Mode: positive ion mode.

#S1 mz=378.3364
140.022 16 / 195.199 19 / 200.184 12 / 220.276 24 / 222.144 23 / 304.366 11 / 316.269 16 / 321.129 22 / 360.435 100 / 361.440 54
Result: Composition C22H45NNaO2+; not identified further. This ion alone may not settle the call. Some main peaks are unassigned, so the spectrum may be mixed. Retention time: 840 s.

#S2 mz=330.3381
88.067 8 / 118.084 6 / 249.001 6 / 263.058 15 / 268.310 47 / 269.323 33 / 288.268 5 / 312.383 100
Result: Ion formula probably C20H44NO2+. A better scan would help confirm this. Some main peaks are unassigned, so the spectrum may be mixed. Retention time: 796 s.

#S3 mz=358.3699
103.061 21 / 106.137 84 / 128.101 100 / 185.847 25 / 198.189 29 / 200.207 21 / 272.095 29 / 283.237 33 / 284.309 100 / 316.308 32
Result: Composition C22H48NO2+; not identified further. Retention time: 839 s.

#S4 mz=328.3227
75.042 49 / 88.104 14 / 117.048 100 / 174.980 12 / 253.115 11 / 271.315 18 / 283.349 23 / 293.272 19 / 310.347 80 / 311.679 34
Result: Ion formula probably C20H42NO2+. Some main peaks are unassigned, so the spectrum may be mixed. Retention time: 833 s.

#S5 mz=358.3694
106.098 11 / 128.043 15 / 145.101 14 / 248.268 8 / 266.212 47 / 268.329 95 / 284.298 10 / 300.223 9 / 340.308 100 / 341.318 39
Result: Ion formula probably C22H48NO2+. Retention time: 798 s.

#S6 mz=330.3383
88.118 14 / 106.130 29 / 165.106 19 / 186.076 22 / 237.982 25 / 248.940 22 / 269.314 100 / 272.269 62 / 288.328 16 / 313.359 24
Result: Ion formula probably C20H44NO2+. Some main peaks are unassigned, so the spectrum may be mixed. Retention time: 816 s.

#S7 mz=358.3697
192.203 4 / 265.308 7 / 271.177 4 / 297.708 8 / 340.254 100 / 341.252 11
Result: Composition C22H48NO2+; not identified further. Some main peaks are unassigned, so the spectrum may be mixed. Retention time: 778 s.

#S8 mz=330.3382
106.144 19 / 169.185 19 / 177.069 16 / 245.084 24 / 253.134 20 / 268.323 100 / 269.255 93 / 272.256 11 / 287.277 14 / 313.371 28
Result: Ion formula probably C20H44NO2+. Some main peaks are unassigned, so the spectrum may be mixed. Retention time: 786 s.

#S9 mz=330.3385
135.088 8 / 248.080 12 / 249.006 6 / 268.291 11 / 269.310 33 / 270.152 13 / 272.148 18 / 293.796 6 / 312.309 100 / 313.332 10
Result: Ion formula probably C20H44NO2+. Some main peaks are unassigned, so the spectrum may be mixed. Retention time: 847 s.

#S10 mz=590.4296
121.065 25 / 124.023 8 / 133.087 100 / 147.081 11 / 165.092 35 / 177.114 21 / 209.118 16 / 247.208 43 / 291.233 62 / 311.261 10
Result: [M+NH4]+ of C31H56O9; a weak lead is CCCCCCCCCc1ccc(OCCOCCOCCOCCOCCOCCOCCOCCO)cc1 or something close to it. Estimated probability 0.52. Retention time: 819 s.
Ranked candidates for C31H56O9 [M+NH4]+: CCCCCCCCCc1ccc(OCCOCCOCCOCCOCCOCCOCCOCCO)cc1: 0.34; CCC(C)CCC(CC)c1ccc(OCCOCCOCCOCCOCCOCCOCCOCCO)cc1: 0.04; CCCCCCC(C)(C)c1ccc(OCCOCCOCCOCCOCCOCCOCCOCCO)cc1: 0.04; CCCCC(CCCC)c1ccc(OCCOCCOCCOCCOCCOCCOCCOCCO)cc1: 0.03; none of these: 0.55
Assigned peaks: 121.065 C8H9O+; 147.081 C10H11O+; 165.092 C10H13O2+; 209.118 C12H17O3+; 247.208 C17H27O+; 291.233 C19H31O2+

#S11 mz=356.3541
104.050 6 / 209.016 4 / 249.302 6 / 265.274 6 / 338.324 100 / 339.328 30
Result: Composition C22H46NO2+; not identified further. Some main peaks are unassigned, so the spectrum may be mixed. Retention time: 834 s.

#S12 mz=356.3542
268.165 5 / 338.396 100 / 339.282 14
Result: Composition C22H46NO2+; not identified further. Some main peaks are unassigned, so the spectrum may be mixed. Retention time: 783 s.

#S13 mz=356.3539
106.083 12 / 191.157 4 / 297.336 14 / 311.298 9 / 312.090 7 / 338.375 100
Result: Composition C22H46NO2+; not identified further. Some main peaks are unassigned, so the spectrum may be mixed. Retention time: 794 s.

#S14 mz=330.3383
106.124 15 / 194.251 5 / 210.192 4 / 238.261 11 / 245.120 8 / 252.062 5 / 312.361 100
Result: Ion formula probably C20H44NO2+. Some main peaks are unassigned, so the spectrum may be mixed. Retention time: 836 s.

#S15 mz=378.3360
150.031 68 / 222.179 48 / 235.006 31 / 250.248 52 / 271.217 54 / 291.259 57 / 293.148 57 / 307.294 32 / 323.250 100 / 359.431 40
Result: Ion formula probably C22H45NNaO2+. This ion alone may not settle the call. Some main peaks are unassigned, so the spectrum may be mixed. Retention time: 850 s.

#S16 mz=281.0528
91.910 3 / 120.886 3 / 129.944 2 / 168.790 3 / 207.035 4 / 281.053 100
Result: Likely inorganic or metal-containing ion. Estimated probability 0.65. Retention time: 843 s.

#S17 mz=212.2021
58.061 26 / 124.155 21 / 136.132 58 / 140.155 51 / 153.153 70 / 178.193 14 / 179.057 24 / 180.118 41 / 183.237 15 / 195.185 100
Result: Ion formula probably C13H26NO+. Some main peaks are unassigned, so the spectrum may be mixed. Retention time: 832 s.

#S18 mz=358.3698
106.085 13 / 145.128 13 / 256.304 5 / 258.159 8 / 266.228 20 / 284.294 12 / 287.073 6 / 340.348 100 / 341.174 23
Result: Ion formula probably C22H48NO2+. A better scan would help confirm this. Retention time: 818 s.

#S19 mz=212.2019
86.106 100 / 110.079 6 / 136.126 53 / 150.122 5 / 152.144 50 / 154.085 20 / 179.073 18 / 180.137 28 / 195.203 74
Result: Likely formula C13H25NO ([M+H]+, ion C13H26NO+). Some main peaks are unassigned, so the spectrum may be mixed. Retention time: 812 s.

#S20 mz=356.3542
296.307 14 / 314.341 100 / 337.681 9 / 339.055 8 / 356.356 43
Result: Ion formula probably C22H46NO2+. Retention time: 773 s.

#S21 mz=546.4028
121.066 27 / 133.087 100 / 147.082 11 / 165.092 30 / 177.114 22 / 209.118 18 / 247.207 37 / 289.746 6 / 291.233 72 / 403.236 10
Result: [M+NH4]+ of C29H52O8; a weak lead is CCCCCCCCCc1ccc(OCCOCCOCCOCCOCCOCCOCCO)cc1 or something close to it. Estimated probability 0.51. Retention time: 824 s.
Ranked candidates for C29H52O8 [M+NH4]+: CCCCCCCCCc1ccc(OCCOCCOCCOCCOCCOCCOCCO)cc1: 0.21; CCCCCCC(C)(C)c1ccc(OCCOCCOCCOCCOCCOCCOCCO)cc1: 0.17; none of these: 0.62
Assigned peaks: 121.066 C8H9O+; 147.082 C10H11O+; 165.092 C10H13O2+; 209.118 C12H17O3+; 247.207 C17H27O+; 291.233 C19H31O2+; 403.236 C20H35O8+ (loss of C9H21N)

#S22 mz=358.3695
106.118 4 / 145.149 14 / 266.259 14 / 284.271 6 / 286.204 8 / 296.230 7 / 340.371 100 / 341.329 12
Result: Ion formula probably C22H48NO2+. Retention time: 789 s.

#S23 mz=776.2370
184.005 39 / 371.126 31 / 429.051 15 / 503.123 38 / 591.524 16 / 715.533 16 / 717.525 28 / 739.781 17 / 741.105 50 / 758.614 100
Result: Likely siloxane background ion. A better scan would help confirm this. Estimated probability 0.93. Retention time: 845 s.

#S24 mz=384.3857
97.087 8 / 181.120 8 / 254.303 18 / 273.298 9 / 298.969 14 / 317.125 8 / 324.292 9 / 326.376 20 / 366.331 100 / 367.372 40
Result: Ion formula probably C24H50NO2+. Some main peaks are unassigned, so the spectrum may be mixed. Retention time: 777 s.

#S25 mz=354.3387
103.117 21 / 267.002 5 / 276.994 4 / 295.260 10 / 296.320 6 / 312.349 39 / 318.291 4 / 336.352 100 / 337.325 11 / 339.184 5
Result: Ion formula probably C22H44NO2+. A better scan would help confirm this. Some main peaks are unassigned, so the spectrum may be mixed. Retention time: 848 s.

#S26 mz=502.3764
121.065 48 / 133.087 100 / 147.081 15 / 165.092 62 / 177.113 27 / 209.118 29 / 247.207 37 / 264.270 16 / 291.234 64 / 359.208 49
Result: [M+NH4]+ of C27H48O7; a weak lead is CCCCCCCCCc1ccc(OCCOCCOCCOCCOCCOCCO)cc1 or something close to it. Estimated probability 0.51. Retention time: 824 s.
Ranked candidates for C27H48O7 [M+NH4]+: CCCCCCCCCc1ccc(OCCOCCOCCOCCOCCOCCO)cc1: 0.37; CCCCCCC(C)(C)c1ccc(OCCOCCOCCOCCOCCOCCO)cc1: 0.29; CCC(C)CCC(CC)c1ccc(OCCOCCOCCOCCOCCOCCO)cc1: 0.04; none of these: 0.30
Assigned peaks: 121.065 C8H9O+; 147.081 C10H11O+; 165.092 C10H13O2+; 209.118 C12H17O3+; 247.207 C17H27O+; 264.270 C18H34N+; 359.208 C18H31O7+ (loss of C9H21N)

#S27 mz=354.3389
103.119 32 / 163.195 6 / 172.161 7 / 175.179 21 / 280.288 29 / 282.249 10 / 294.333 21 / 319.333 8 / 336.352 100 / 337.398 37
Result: Ion formula probably C22H44NO2+. A better scan would help confirm this. Some main peaks are unassigned, so the spectrum may be mixed. Retention time: 827 s.

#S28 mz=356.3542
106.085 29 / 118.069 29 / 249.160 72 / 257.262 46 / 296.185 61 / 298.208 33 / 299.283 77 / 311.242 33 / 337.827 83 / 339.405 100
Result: Composition C22H46NO2+; not identified further. Retention time: 824 s.

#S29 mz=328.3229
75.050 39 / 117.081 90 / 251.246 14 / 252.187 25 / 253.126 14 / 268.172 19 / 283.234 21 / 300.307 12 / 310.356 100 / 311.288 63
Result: Ion formula probably C20H42NO2+. Some main peaks are unassigned, so the spectrum may be mixed. Retention time: 819 s.

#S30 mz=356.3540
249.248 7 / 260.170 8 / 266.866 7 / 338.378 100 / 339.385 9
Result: Ion formula probably C22H46NO2+. Some main peaks are unassigned, so the spectrum may be mixed. Retention time: 803 s.

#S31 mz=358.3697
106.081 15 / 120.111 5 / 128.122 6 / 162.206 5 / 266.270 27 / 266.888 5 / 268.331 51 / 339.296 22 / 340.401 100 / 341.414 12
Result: Ion formula probably C22H48NO2+. Retention time: 829 s.

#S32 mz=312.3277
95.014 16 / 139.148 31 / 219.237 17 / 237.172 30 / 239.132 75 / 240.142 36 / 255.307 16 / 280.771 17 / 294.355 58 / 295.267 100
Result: Ion formula probably C20H42NO+. Some main peaks are unassigned, so the spectrum may be mixed. Retention time: 812 s.

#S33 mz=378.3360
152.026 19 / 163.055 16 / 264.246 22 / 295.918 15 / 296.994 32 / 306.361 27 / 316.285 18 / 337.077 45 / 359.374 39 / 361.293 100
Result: Composition C22H45NNaO2+; not identified further. This ion alone may not settle the call. Some main peaks are unassigned, so the spectrum may be mixed. Retention time: 816 s.

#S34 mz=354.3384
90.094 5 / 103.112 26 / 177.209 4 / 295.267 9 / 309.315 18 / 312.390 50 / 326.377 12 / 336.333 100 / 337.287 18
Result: Ion formula probably C22H44NO2+. Retention time: 817 s.

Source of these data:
Species: Homo sapiens
Instrument: LTQ Orbitrap Velos
Study design: Lipidomics of human HEK293T cells to see how SARS-CoV-2 changes host lipids. Cells were either infected with SARS-CoV-2 or mock-infected, or transfected with individual viral proteins or an empty vector control.
Strain: HEK293T
Time: 48 h
Material: cells
Treatment: viral protein NSP9 plasmid
Project: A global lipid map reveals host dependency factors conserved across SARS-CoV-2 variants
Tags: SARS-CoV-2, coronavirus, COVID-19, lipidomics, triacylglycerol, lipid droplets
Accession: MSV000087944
